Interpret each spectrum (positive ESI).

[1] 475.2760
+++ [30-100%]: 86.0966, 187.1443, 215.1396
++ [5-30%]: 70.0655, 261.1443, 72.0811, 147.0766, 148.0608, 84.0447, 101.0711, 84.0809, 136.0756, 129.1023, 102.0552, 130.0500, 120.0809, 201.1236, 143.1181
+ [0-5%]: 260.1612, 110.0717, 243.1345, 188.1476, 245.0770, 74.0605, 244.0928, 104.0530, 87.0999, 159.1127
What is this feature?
Best ion formula, uncertain: C21H39N4O8+. (p = 0.90). Observed at 2.2 min.
Peak assignments: 261.1443 = C11H21N2O5+; 260.1612 = C11H22N3O4+; 245.0770 = C9H13N2O6+; 243.1345 = C11H19N2O4+; 215.1396 = C10H19N2O3+; 201.1236 = C9H17N2O3+; 187.1443 = C9H19N2O2+; 148.0608 = C5H10NO4+; 147.0766 = C5H11N2O3+; 143.1181 = C7H15N2O+; 136.0756 = C8H10NO+; 130.0500 = C5H8NO3+; 129.1023 = C6H13N2O+; 120.0809 = C8H10N+; 110.0717 = C5H8N3+; 102.0552 = C4H8NO2+; 101.0711 = C4H9N2O+; 86.0966 = C5H12N+; 84.0809 = C5H10N+; 84.0447 = C4H6NO+; 72.0811 = C4H10N+; 70.0655 = C4H8N+

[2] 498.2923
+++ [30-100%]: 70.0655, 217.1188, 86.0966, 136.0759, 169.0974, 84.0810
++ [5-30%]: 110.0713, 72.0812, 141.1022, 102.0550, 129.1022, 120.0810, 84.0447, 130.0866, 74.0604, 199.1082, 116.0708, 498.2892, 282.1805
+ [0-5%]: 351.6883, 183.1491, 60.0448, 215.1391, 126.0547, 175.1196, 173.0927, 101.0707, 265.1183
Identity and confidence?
Likely formula C23H39N5O7 ([M+H]+, ion C23H40N5O7+). (p = 0.81). Observed at 2.3 min.
Peak assignments: 498.2892 = C23H40N5O7+ (precursor); 282.1805 = C14H24N3O3+; 217.1188 = C9H17N2O4+; 199.1082 = C9H15N2O3+; 169.0974 = C8H13N2O2+; 141.1022 = C7H13N2O+; 136.0759 = C8H10NO+; 130.0866 = C6H12NO2+; 129.1022 = C6H13N2O+; 120.0810 = C8H10N+; 116.0708 = C5H10NO2+; 110.0713 = C5H8N3+; 102.0550 = C4H8NO2+; 86.0966 = C5H12N+; 84.0810 = C5H10N+; 84.0447 = C4H6NO+; 74.0604 = C3H8NO+; 72.0812 = C4H10N+; 70.0655 = C4H8N+

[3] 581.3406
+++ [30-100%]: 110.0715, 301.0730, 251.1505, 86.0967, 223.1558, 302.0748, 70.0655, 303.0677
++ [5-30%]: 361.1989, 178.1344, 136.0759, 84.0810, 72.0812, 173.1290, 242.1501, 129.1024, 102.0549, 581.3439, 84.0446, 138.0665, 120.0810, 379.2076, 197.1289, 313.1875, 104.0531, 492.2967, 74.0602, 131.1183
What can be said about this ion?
Likely formula C26H44N8O7 ([M+H]+, ion C26H45N8O7+). Likely class: Polypeptides. (p = 0.89). Observed at 2.3 min.
Chance of each structure for C26H44N8O7 [M+H]+: CC(C)CC(NC(=O)C(N)Cc1cnc[nH]1)C(=O)NC(CCC(N)=O)C(=O)NC(CC(C)C)C(=O)NC(C)C(=O)O (in silico) 8%; CC(C)CC(N)C(=O)NC(Cc1cnc[nH]1)C(=O)NC(CCC(N)=O)C(=O)NC(CC(C)C)C(=O)NC(C)C(=O)O (in silico) 4%; none of these 88%
Peak assignments: 581.3439 = C26H45N8O7+ (precursor); 379.2076 = C17H27N6O4+; 361.1989 = C17H25N6O3+; 302.0748 = C12H10N6O4+•; 301.0730 = C17H9N4O2+; 251.1505 = C12H19N4O2+; 242.1501 = C11H20N3O3+; 223.1558 = C11H19N4O+; 197.1289 = C10H17N2O2+; 178.1344 = C10H16N3+; 173.1290 = C8H17N2O2+; 138.0665 = C6H8N3O+; 136.0759 = C8H10NO+; 131.1183 = C6H15N2O+; 129.1024 = C6H13N2O+; 120.0810 = C8H10N+; 110.0715 = C5H8N3+; 102.0549 = C4H8NO2+; 86.0967 = C5H12N+; 84.0810 = C5H10N+; 84.0446 = C4H6NO+; 74.0602 = C3H8NO+; 72.0812 = C4H10N+; 70.0655 = C4H8N+

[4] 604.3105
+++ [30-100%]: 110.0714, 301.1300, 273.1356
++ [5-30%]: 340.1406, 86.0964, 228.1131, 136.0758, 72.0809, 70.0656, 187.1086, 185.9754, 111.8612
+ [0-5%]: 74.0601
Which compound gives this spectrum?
Fragments with one fitting formula: 136.0758 C8H10NO+, 110.0714 C5H8N3+, 86.0964 C5H12N+, 72.0809 C4H10N+, 70.0656 C4H8N+. Possible markers: 110.0714 (histidine immonium). Formula: undetermined. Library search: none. Observed at 1.9 min.

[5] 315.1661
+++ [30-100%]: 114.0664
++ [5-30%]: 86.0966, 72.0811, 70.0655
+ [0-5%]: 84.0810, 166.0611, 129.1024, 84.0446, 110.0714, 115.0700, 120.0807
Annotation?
Ranked ion formulas (unconfirmed): C13H23N4O5+ (score 0.70, explains 96%). The first would be C13H22N4O5 as [M+H]+. Assuming C13H23N4O5+: peaks explained: 114.0664 C4H8N3O+, 86.0966 C5H12N+, 84.0810 C5H10N+, 72.0811 C4H10N+, 70.0655 C4H8N+. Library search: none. Observed at 2.4 min.

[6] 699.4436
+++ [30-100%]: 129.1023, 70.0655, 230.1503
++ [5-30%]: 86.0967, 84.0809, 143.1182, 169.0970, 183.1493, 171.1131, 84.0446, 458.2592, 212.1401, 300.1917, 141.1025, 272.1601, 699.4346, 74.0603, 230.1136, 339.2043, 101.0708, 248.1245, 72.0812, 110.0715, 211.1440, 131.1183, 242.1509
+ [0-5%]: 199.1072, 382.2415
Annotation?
Fragments with one fitting formula: 171.1131 C8H15N2O2+, 143.1182 C7H15N2O+, 141.1025 C7H13N2O+, 131.1183 C6H15N2O+, 129.1023 C6H13N2O+, 110.0715 C5H8N3+, 101.0708 C4H9N2O+, 86.0967 C5H12N+, 84.0809 C5H10N+, 84.0446 C4H6NO+, 74.0603 C3H8NO+, 72.0812 C4H10N+, 70.0655 C4H8N+. Possible markers: 86.0967 (leucine or isoleucine immonium), 84.0809 (lysine or pipecolate immonium), 70.0655 (proline immonium). Formula: undetermined. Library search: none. Observed at 2.5 min.

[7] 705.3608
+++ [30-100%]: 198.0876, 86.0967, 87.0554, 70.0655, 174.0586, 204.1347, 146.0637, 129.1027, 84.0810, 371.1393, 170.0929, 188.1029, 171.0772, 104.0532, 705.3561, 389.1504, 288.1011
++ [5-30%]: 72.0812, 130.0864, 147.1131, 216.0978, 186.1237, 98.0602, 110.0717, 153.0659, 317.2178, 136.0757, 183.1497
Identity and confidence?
Fragments with one fitting formula: 153.0659 C7H9N2O2+, 147.1131 C6H15N2O2+, 136.0757 C8H10NO+, 130.0864 C6H12NO2+, 129.1027 C6H13N2O+, 98.0602 C5H8NO+, 87.0554 C3H7N2O+, 86.0967 C5H12N+, 84.0810 C5H10N+, 72.0812 C4H10N+, 70.0655 C4H8N+. Possible markers: 136.0757 (tyrosine immonium), 86.0967 (leucine or isoleucine immonium), 84.0810 (lysine or pipecolate immonium). Formula: undetermined. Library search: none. Observed at 2.6 min.

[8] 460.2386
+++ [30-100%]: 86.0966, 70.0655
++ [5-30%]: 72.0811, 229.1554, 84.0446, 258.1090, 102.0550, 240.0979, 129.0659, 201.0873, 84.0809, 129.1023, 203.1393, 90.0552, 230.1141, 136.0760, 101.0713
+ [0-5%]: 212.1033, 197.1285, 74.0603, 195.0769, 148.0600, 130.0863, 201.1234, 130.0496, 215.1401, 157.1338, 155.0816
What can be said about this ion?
Likely formula C19H33N5O8 ([M+H]+, ion C19H34N5O8+). (p = 0.90). Observed at 0.7 min.
Peak assignments: 258.1090 = C10H16N3O5+; 240.0979 = C10H14N3O4+; 230.1141 = C9H16N3O4+; 229.1554 = C11H21N2O3+; 212.1033 = C9H14N3O3+; 203.1393 = C9H19N2O3+; 201.0873 = C8H13N2O4+; 197.1285 = C10H17N2O2+; 195.0769 = C9H11N2O3+; 136.0760 = C8H10NO+; 129.1023 = C6H13N2O+; 129.0659 = C5H9N2O2+; 102.0550 = C4H8NO2+; 101.0713 = C4H9N2O+; 90.0552 = C3H8NO2+; 86.0966 = C5H12N+; 84.0809 = C5H10N+; 84.0446 = C4H6NO+; 74.0603 = C3H8NO+; 72.0811 = C4H10N+; 70.0655 = C4H8N+

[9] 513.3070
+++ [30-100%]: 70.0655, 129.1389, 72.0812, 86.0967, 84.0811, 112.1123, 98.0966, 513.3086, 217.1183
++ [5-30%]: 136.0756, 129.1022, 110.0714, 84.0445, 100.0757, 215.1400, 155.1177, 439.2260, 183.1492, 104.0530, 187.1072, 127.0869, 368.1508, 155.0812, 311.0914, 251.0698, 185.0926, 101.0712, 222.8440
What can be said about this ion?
Fragments with one fitting formula: 129.1389 C7H17N2+, 129.1022 C6H13N2O+, 127.0869 C6H11N2O+, 112.1123 C7H14N+, 110.0714 C5H8N3+, 101.0712 C4H9N2O+, 100.0757 C5H10NO+, 98.0966 C6H12N+, 86.0967 C5H12N+, 84.0811 C5H10N+, 84.0445 C4H6NO+, 72.0812 C4H10N+, 70.0655 C4H8N+. Possible markers: 110.0714 (histidine immonium), 86.0967 (leucine or isoleucine immonium), 84.0811 (lysine or pipecolate immonium). Ranked ion formulas (unconfirmed): C28H41N4O5+ (score 0.16, explains 93%). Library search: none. Observed at 2.0 min.

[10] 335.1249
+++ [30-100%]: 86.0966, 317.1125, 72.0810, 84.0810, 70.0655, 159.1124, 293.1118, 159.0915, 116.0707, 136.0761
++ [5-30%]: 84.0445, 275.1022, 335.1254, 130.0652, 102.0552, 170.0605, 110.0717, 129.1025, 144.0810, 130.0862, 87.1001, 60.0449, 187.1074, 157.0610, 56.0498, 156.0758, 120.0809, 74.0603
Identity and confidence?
Fragments with one fitting formula: 159.0915 C10H11N2+, 157.0610 C6H9N2O3+, 144.0810 C10H10N+, 136.0761 C8H10NO+, 130.0862 C6H12NO2+, 130.0652 C9H8N+, 129.1025 C6H13N2O+, 120.0809 C8H10N+, 116.0707 C5H10NO2+, 102.0552 C4H8NO2+, 86.0966 C5H12N+, 84.0810 C5H10N+, 84.0445 C4H6NO+, 74.0603 C3H8NO+, 72.0810 C4H10N+, 70.0655 C4H8N+, 60.0449 C2H6NO+, 56.0498 C3H6N+. Possible markers: 159.0915 (tryptophan immonium), 136.0761 (tyrosine immonium), 86.0966 (leucine or isoleucine immonium). Ranked ion formulas (unconfirmed): C16H19N2O6+ (score 0.33, explains 88%). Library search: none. Observed at 0.8 min.

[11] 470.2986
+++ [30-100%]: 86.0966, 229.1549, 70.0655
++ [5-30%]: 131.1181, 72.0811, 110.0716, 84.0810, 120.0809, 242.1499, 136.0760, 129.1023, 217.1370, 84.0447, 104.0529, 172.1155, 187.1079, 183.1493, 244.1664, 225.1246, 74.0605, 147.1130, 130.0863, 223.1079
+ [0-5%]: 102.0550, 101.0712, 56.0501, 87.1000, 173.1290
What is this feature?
Tentatively CCC(C)C(NC(=O)C1CCCN1C(=O)C(CCC(N)=O)NC(=O)C(N)CC(C)C)C(=O)O or a related isomer (C22H39N5O6, [M+H]+). (p = 0.52). Observed at 2.6 min.
Peak assignments: 244.1664 = C11H22N3O3+; 242.1499 = C11H20N3O3+; 229.1549 = C11H21N2O3+; 225.1246 = C11H17N2O3+; 223.1079 = C11H15N2O3+; 187.1079 = C8H15N2O3+; 183.1493 = C10H19N2O+; 173.1290 = C8H17N2O2+; 147.1130 = C6H15N2O2+; 136.0760 = C8H10NO+; 131.1181 = C6H15N2O+; 130.0863 = C6H12NO2+; 129.1023 = C6H13N2O+; 120.0809 = C8H10N+; 110.0716 = C5H8N3+; 102.0550 = C4H8NO2+; 101.0712 = C4H9N2O+; 86.0966 = C5H12N+; 84.0810 = C5H10N+; 84.0447 = C4H6NO+; 74.0605 = C3H8NO+; 72.0811 = C4H10N+; 70.0655 = C4H8N+; 56.0501 = C3H6N+

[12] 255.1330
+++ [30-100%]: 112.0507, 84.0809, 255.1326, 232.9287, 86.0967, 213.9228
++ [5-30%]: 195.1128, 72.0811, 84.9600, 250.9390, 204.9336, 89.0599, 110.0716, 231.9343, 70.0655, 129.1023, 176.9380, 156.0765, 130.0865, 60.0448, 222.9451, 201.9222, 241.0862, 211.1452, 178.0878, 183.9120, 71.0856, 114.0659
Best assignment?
Mass differences fit C2H4O2 to 195.1128. Fragments with one fitting formula: 130.0865 C6H12NO2+, 129.1023 C6H13N2O+, 89.0599 C4H9O2+, 86.0967 C5H12N+, 84.0809 C5H10N+, 72.0811 C4H10N+, 71.0856 C5H11+, 70.0655 C4H8N+, 60.0448 C2H6NO+. Possible markers: 86.0967 (leucine or isoleucine immonium), 84.0809 (lysine or pipecolate immonium). Formula: undetermined. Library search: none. Observed at 0.9 min.

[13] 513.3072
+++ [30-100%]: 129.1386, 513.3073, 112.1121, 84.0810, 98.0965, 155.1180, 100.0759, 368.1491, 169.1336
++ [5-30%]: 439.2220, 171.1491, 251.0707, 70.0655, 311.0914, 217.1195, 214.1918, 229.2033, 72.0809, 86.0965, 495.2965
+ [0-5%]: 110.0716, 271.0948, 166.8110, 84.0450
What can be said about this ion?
Fragments with one fitting formula: 169.1336 C9H17N2O+, 155.1180 C8H15N2O+, 129.1386 C7H17N2+, 112.1121 C7H14N+, 100.0759 C5H10NO+, 98.0965 C6H12N+, 86.0965 C5H12N+, 84.0810 C5H10N+, 72.0809 C4H10N+, 70.0655 C4H8N+. Possible markers: 84.0810 (lysine or pipecolate immonium), 70.0655 (proline immonium). Ranked ion formulas (unconfirmed): C28H41N4O5+ (score 0.39, explains 97%). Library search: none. Observed at 1.1 min.

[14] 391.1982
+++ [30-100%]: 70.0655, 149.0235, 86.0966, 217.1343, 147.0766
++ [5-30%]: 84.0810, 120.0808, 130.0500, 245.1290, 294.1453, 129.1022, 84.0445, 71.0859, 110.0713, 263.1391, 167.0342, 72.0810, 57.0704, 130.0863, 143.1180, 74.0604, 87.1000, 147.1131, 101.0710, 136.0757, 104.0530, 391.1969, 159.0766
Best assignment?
[M+H]+ of C19H26N4O5; probably Pro-Phe-Gln, NC(=O)CCC(NC(=O)C(Cc1ccccc1)NC(=O)C1CCCN1)C(=O)O or a near isomer. (p = 0.77). Observed at 0.7 min.
Chance of each structure for C19H26N4O5 [M+H]+: Pro-Phe-Gln, NC(=O)CCC(NC(=O)C(Cc1ccccc1)NC(=O)C1CCCN1)C(=O)O 77%; none of these 23%
Peak assignments: 391.1969 = C19H27N4O5+ (precursor); 294.1453 = C14H20N3O4+ loss of C5H7NO; 263.1391 = C14H19N2O3+ loss of C5H8N2O2; 245.1290 = C14H17N2O2+ loss of C5H10N2O3; 217.1343 = C13H17N2O+ loss of C6H10N2O4; 167.0342 = C8H7O4+; 159.0766 = C6H11N2O3+; 149.0235 = C8H5O3+; 147.1131 = C6H15N2O2+; 147.0766 = C5H11N2O3+; 143.1180 = C7H15N2O+; 136.0757 = C8H10NO+; 130.0863 = C6H12NO2+; 130.0500 = C5H8NO3+; 129.1022 = C6H13N2O+; 120.0808 = C8H10N+; 110.0713 = C5H8N3+; 101.0710 = C4H9N2O+; 86.0966 = C5H12N+; 84.0810 = C5H10N+; 84.0445 = C4H6NO+; 74.0604 = C3H8NO+; 72.0810 = C4H10N+; 71.0859 = C5H11+; 70.0655 = C4H8N+; 57.0704 = C4H9+

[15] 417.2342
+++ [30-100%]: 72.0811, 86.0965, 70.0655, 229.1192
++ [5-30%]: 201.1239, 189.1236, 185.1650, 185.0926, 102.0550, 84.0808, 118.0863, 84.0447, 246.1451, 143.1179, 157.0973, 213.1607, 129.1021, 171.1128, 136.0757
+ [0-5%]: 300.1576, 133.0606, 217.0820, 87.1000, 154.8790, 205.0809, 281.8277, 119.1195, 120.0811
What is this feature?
Likely formula C18H32N4O7 ([M+H]+, ion C18H33N4O7+). (p = 0.89). Observed at 0.9 min.
Peak assignments: 246.1451 = C10H20N3O4+ loss of C8H13NO3; 229.1192 = C10H17N2O4+ loss of C8H16N2O3; 217.0820 = C8H13N2O5+; 213.1607 = C11H21N2O2+; 201.1239 = C9H17N2O3+; 189.1236 = C8H17N2O3+; 185.1650 = C10H21N2O+; 185.0926 = C8H13N2O3+; 171.1128 = C8H15N2O2+; 157.0973 = C7H13N2O2+; 143.1179 = C7H15N2O+; 136.0757 = C8H10NO+; 133.0606 = C4H9N2O3+; 129.1021 = C6H13N2O+; 118.0863 = C5H12NO2+; 102.0550 = C4H8NO2+; 86.0965 = C5H12N+; 84.0808 = C5H10N+; 84.0447 = C4H6NO+; 72.0811 = C4H10N+; 70.0655 = C4H8N+

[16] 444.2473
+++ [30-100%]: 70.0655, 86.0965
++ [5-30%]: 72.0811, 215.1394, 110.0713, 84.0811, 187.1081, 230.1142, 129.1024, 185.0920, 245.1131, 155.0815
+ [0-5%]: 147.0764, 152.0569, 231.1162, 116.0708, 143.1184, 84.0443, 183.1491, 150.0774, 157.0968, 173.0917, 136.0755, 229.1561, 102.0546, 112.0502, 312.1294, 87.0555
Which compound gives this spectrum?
Best ion formula, uncertain: C19H34N5O7+. A better scan would help confirm this. (p = 0.50). Observed at 0.7 min.
Peak assignments: 245.1131 = C10H17N2O5+ loss of C9H17N3O2; 230.1142 = C9H16N3O4+; 215.1394 = C10H19N2O3+; 187.1081 = C8H15N2O3+; 185.0920 = C8H13N2O3+; 155.0815 = C7H11N2O2+; 152.0569 = C5H6N5O+; 147.0764 = C5H11N2O3+; 129.1024 = C6H13N2O+; 110.0713 = C5H8N3+; 86.0965 = C5H12N+; 84.0811 = C5H10N+; 72.0811 = C4H10N+; 70.0655 = C4H8N+

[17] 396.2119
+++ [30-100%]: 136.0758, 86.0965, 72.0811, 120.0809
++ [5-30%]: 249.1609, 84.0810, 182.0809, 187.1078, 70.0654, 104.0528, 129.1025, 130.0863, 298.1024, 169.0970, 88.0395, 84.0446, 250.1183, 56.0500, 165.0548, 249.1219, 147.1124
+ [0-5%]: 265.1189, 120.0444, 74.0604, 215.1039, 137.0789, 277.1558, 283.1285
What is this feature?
Tentatively Leu-Tyr-Thr, CC(C)CC(N)C(=O)NC(Cc1ccc(O)cc1)C(=O)NC(C(=O)O)C(C)O or a related isomer (C19H29N3O6, [M+H]+). (p = 0.51). Observed at 1.2 min.
Peak assignments: 298.1024 = C12H16N3O6+ loss of C7H14; 277.1558 = C15H21N2O3+ loss of C4H9NO3; 265.1189 = C13H17N2O4+ loss of C6H13NO2; 250.1183 = C12H16N3O3+ loss of C7H14O3; 249.1609 = C14H21N2O2+ loss of C5H9NO4; 187.1078 = C8H15N2O3+; 182.0809 = C9H12NO3+; 169.0970 = C8H13N2O2+; 165.0548 = C9H9O3+; 147.1124 = C6H15N2O2+; 136.0758 = C8H10NO+; 130.0863 = C6H12NO2+; 129.1025 = C6H13N2O+; 120.0809 = C8H10N+; 120.0444 = C7H6NO+; 88.0395 = C3H6NO2+; 86.0965 = C5H12N+; 84.0810 = C5H10N+; 84.0446 = C4H6NO+; 74.0604 = C3H8NO+; 72.0811 = C4H10N+; 70.0654 = C4H8N+; 56.0500 = C3H6N+

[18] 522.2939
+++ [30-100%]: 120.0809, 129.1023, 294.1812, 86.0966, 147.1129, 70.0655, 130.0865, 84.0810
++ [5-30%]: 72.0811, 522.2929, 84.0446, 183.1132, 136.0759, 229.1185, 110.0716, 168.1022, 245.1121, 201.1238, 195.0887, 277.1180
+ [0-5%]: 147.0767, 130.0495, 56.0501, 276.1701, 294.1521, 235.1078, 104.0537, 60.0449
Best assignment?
Likely formula C25H39N5O7 ([M+H]+, ion C25H40N5O7+). Likely class: Polypeptides. (p = 0.86). Observed at 2.2 min.
Peak assignments: 522.2929 = C25H40N5O7+ (precursor); 294.1812 = C15H24N3O3+; 277.1180 = C14H17N2O4+; 276.1701 = C15H22N3O2+; 235.1078 = C12H15N2O3+; 229.1185 = C10H17N2O4+; 201.1238 = C9H17N2O3+; 195.0887 = C8H11N4O2+; 183.1132 = C9H15N2O2+; 168.1022 = C9H14NO2+; 147.1129 = C6H15N2O2+; 147.0767 = C5H11N2O3+; 136.0759 = C8H10NO+; 130.0865 = C6H12NO2+; 130.0495 = C5H8NO3+; 129.1023 = C6H13N2O+; 120.0809 = C8H10N+; 110.0716 = C5H8N3+; 86.0966 = C5H12N+; 84.0810 = C5H10N+; 84.0446 = C4H6NO+; 72.0811 = C4H10N+; 70.0655 = C4H8N+; 56.0501 = C3H6N+

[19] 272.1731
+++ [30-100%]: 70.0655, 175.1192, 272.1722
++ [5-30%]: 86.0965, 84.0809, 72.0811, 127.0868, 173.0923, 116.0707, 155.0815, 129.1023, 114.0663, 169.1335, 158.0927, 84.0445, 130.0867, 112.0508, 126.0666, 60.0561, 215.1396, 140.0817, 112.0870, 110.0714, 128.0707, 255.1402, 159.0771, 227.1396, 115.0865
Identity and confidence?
Fragments with one fitting formula: 173.0923 C7H13N2O3+, 158.0927 C6H12N3O2+, 155.0815 C7H11N2O2+, 140.0817 C6H10N3O+, 129.1023 C6H13N2O+, 127.0868 C6H11N2O+, 115.0865 C5H11N2O+, 114.0663 C4H8N3O+, 112.0870 C5H10N3+, 112.0508 C4H6N3O+, 110.0714 C5H8N3+, 86.0965 C5H12N+, 84.0809 C5H10N+, 84.0445 C4H6NO+, 72.0811 C4H10N+, 70.0655 C4H8N+. Possible markers: 86.0965 (leucine or isoleucine immonium), 84.0809 (lysine or pipecolate immonium), 70.0655 (proline immonium). Formula: undetermined. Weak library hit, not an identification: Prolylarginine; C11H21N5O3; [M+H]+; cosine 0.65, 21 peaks. Observed at 0.4 min.
